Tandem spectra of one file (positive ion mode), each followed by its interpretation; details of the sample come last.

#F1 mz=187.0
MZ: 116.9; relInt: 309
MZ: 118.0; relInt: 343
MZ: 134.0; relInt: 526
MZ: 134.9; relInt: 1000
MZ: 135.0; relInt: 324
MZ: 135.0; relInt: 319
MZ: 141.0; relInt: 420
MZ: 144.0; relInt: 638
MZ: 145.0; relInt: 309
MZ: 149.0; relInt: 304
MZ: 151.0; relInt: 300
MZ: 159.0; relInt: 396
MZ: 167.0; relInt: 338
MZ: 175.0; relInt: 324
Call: Likely inorganic or metal-containing ion. Confidence 0.65. RT = 79 s

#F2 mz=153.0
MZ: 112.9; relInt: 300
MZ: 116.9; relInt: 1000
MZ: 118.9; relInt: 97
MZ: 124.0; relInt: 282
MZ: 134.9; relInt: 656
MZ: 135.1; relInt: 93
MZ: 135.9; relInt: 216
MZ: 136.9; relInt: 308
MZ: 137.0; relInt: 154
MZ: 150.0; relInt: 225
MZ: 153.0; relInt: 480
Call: Tentative composition C3H6BrO2+. This scan alone may not settle the call. RT = 96 s

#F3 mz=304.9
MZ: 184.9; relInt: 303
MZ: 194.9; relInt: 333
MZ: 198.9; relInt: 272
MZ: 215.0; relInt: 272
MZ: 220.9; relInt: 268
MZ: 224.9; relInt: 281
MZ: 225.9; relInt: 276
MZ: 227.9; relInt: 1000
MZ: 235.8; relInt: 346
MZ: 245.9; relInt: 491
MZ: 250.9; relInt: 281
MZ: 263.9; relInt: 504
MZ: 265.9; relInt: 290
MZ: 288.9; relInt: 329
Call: Likely inorganic or metal-containing ion. Confidence 0.65. RT = 92 s

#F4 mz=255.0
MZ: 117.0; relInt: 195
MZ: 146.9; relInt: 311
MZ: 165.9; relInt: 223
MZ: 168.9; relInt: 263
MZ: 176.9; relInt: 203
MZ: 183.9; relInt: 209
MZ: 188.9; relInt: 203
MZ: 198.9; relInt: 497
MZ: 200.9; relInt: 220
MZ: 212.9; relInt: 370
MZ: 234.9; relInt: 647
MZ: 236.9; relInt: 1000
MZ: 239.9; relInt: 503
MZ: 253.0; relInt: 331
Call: Likely inorganic or metal-containing ion. Confidence 0.65. RT = 85 s

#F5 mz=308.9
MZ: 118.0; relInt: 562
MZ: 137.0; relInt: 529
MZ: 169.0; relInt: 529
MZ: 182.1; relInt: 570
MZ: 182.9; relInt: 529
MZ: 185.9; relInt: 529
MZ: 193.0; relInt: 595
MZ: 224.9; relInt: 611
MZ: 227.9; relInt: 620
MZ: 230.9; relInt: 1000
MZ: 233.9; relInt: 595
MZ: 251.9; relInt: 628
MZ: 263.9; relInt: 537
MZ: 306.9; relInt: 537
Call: Likely inorganic or metal-containing ion. Confidence 0.65. RT = 102 s

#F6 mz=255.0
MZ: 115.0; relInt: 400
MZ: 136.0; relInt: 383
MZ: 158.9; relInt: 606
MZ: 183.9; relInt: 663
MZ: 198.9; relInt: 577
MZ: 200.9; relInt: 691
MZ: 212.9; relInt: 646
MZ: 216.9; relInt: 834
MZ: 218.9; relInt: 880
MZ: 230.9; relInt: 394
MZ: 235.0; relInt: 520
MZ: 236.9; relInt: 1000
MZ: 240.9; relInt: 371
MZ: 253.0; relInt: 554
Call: Likely inorganic or metal-containing ion. Confidence 0.65. RT = 79 s

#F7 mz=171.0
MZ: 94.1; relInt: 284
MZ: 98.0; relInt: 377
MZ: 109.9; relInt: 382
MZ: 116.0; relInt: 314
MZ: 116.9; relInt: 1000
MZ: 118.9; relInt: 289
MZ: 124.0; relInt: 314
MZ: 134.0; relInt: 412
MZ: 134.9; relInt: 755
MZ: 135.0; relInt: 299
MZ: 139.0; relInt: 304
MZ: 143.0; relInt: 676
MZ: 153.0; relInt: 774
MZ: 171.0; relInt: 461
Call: Likely inorganic or metal-containing ion. Confidence 0.65. RT = 91 s

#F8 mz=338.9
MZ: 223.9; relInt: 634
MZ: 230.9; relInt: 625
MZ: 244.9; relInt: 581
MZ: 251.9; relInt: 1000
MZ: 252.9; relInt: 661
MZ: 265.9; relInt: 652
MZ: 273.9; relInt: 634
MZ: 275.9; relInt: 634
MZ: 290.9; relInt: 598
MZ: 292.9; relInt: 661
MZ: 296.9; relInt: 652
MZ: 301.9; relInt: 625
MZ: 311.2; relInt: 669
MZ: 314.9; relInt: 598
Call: Likely inorganic or metal-containing ion. Confidence 0.65. RT = 99 s

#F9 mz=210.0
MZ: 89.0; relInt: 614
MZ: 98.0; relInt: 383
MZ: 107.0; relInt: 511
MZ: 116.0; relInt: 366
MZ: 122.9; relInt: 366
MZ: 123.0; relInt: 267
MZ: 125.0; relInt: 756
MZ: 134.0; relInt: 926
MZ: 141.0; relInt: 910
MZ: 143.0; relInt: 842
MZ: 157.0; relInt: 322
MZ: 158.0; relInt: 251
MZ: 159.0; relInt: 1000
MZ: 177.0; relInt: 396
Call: Likely inorganic or metal-containing ion. Confidence 0.65. RT = 99 s

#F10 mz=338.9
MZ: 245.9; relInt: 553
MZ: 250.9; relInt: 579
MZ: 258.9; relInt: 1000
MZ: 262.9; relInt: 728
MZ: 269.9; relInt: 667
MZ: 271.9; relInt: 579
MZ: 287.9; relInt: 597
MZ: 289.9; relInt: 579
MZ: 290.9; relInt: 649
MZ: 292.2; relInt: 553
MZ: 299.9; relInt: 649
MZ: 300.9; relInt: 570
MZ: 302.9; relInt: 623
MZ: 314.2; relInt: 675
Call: Likely inorganic or metal-containing ion. Confidence 0.65. RT = 86 s

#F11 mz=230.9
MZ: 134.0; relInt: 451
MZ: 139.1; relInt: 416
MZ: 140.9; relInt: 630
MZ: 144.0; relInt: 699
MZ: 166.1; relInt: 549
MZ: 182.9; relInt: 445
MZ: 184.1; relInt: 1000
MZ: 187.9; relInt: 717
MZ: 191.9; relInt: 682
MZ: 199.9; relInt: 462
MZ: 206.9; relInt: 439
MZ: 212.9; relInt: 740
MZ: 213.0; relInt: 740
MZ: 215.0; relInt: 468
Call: Likely inorganic or metal-containing ion. Confidence 0.65. RT = 90 s

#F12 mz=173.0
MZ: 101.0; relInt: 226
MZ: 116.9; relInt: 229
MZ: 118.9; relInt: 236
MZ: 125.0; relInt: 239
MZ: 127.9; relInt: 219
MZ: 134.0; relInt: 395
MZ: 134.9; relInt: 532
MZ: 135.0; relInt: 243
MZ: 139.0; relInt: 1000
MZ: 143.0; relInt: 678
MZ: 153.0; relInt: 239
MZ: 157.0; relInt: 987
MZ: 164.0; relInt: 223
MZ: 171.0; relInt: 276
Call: Likely inorganic or metal-containing ion. Confidence 0.65. RT = 95 s

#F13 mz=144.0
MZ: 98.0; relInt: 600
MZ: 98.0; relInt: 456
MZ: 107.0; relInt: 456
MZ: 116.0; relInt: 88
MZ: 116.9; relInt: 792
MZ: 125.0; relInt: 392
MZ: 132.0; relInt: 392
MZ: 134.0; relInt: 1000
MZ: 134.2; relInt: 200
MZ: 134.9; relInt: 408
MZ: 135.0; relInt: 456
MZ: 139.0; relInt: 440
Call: Likely inorganic or metal-containing ion. Confidence 0.65. RT = 96 s

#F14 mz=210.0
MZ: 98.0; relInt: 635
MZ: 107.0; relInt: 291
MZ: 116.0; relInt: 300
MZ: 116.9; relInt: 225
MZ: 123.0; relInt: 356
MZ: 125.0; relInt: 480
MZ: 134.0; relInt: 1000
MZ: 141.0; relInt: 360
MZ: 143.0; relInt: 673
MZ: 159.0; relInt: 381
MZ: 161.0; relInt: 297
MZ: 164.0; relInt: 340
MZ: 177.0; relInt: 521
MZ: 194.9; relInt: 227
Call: Likely inorganic or metal-containing ion. Confidence 0.65. RT = 93 s

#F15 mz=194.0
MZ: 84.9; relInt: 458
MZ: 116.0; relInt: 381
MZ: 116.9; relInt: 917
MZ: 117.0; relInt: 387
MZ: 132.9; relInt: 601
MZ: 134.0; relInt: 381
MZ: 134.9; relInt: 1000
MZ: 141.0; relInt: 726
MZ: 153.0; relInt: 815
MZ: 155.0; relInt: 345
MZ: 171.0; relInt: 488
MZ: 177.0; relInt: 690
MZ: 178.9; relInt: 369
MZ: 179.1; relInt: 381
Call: Likely inorganic or metal-containing ion. Confidence 0.65. RT = 105 s

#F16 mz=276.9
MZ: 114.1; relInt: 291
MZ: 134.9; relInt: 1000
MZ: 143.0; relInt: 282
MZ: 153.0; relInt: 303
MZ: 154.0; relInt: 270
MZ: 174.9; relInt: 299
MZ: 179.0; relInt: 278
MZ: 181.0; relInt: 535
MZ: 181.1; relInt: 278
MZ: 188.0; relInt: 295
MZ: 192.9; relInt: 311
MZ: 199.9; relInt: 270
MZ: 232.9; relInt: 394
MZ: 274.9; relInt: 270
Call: Likely inorganic or metal-containing ion. Confidence 0.65. RT = 99 s

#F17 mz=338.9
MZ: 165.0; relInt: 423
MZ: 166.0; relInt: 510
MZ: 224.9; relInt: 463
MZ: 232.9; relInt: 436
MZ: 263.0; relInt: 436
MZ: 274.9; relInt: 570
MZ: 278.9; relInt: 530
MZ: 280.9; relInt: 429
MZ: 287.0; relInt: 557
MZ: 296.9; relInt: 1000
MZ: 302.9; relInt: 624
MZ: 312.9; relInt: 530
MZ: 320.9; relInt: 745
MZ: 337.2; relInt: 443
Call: Likely inorganic or metal-containing ion. Confidence 0.65. RT = 84 s

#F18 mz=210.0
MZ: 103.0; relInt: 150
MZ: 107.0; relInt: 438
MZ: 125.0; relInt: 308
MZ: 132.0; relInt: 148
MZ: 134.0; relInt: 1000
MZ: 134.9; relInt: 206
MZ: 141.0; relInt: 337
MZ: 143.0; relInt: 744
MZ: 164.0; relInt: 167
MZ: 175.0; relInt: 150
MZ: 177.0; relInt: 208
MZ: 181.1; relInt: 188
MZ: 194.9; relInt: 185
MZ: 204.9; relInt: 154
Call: Likely inorganic or metal-containing ion. Confidence 0.65. RT = 92 s

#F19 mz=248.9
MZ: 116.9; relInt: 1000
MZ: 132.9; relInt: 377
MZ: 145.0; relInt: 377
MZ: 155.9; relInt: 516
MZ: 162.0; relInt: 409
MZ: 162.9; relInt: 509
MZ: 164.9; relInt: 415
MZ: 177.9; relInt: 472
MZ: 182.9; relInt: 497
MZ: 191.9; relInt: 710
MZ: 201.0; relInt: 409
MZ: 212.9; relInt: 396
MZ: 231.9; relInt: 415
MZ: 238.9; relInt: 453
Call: Likely inorganic or metal-containing ion. Confidence 0.65. RT = 81 s

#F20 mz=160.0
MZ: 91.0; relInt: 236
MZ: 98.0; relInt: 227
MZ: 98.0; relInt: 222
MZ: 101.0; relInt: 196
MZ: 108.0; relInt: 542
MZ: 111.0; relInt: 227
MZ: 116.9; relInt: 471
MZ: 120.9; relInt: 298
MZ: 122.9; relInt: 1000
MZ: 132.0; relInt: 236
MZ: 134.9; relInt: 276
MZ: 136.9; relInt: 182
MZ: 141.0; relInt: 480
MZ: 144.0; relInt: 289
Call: Likely inorganic or metal-containing ion. Confidence 0.65. RT = 83 s

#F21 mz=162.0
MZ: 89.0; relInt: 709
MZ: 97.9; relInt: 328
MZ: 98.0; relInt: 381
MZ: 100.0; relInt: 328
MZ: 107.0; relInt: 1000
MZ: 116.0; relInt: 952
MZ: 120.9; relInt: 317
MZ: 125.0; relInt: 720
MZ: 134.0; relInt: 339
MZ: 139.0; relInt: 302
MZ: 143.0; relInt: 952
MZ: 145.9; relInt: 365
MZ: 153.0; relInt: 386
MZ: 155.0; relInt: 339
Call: Likely inorganic or metal-containing ion. Confidence 0.65. RT = 93 s

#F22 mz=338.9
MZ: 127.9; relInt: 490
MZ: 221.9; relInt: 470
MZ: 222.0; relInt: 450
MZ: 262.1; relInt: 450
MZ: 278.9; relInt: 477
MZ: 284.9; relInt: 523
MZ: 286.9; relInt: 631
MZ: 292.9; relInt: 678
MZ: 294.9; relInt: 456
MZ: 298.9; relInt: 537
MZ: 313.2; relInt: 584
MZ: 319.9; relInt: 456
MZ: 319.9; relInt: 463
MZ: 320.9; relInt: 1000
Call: Likely inorganic or metal-containing ion. Confidence 0.65. RT = 88 s

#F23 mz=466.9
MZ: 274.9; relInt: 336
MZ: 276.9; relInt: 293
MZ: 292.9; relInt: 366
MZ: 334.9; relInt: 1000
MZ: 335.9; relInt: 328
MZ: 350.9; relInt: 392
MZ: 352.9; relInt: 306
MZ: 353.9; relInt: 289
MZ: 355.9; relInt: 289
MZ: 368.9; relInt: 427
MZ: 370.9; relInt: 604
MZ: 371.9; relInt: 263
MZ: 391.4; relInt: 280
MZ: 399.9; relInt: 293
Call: Likely inorganic or metal-containing ion. Confidence 0.65. RT = 92 s

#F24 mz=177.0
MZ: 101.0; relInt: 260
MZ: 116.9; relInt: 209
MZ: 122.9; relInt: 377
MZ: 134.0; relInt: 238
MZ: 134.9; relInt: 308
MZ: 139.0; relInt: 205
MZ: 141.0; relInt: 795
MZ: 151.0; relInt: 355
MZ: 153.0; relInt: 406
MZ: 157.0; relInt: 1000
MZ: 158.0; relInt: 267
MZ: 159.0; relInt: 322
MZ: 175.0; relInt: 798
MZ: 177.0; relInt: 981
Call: Likely inorganic or metal-containing ion. Confidence 0.65. RT = 98 s

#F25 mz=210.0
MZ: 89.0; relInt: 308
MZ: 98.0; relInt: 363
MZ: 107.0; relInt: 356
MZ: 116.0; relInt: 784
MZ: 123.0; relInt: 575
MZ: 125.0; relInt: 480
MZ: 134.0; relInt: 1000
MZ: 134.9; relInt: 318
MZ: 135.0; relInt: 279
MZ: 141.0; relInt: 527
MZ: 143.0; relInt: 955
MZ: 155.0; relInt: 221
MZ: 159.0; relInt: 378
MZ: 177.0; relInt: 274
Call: Likely inorganic or metal-containing ion. Confidence 0.65. RT = 96 s

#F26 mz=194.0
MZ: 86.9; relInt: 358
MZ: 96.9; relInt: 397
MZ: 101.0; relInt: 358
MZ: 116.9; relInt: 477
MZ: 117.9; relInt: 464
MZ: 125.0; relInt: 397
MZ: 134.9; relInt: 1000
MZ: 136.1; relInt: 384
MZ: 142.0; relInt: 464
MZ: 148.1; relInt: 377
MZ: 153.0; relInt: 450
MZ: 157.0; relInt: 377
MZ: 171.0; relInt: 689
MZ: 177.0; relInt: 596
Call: Likely inorganic or metal-containing ion. Confidence 0.65. RT = 83 s

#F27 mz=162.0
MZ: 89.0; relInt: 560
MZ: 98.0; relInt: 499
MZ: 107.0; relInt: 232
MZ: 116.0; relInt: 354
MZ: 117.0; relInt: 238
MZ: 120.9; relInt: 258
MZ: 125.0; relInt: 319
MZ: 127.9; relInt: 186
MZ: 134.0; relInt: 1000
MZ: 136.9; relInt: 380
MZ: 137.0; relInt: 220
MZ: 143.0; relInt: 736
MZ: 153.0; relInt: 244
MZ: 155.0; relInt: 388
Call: Likely inorganic or metal-containing ion. Confidence 0.65. RT = 100 s

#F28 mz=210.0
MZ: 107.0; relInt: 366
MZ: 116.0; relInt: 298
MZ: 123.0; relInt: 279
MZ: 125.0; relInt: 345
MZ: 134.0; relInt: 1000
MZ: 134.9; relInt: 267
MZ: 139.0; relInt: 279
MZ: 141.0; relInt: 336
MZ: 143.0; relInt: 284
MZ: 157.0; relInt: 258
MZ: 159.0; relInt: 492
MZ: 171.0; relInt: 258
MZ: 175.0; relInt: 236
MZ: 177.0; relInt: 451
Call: Likely inorganic or metal-containing ion. Confidence 0.65. RT = 82 s

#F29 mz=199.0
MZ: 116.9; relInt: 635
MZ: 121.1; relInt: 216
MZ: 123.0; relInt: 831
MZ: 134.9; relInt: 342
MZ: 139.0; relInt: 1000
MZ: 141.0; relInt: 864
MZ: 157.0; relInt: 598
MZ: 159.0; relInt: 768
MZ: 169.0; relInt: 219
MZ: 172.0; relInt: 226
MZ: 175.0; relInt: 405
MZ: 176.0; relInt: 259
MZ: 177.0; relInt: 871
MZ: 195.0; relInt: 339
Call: Likely inorganic or metal-containing ion. Confidence 0.80. RT = 98 s
